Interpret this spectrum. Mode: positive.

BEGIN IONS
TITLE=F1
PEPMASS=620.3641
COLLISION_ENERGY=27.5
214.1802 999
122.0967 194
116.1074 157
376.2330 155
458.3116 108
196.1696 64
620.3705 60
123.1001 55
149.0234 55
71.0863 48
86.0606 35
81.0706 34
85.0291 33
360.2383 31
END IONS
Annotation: Precursor loses C6H10O5 to 458.3116. Tentative formulas, best first: C30H54NO12+, score 0.61. Assuming C30H54NO12+: assigned ions: 458.3116 C24H44NO7+, 376.2330 C18H34NO7+, 214.1802 C12H24NO2+, 196.1696 C12H22NO+, 149.0234 C8H5O3+, 71.0863 C5H11+. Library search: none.

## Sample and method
Organism listed for the study: Causonis japonica
MS platform: Q Exactive
Project: Reference metabolome of Causonis japonica, several tissues, redundant spectra removed
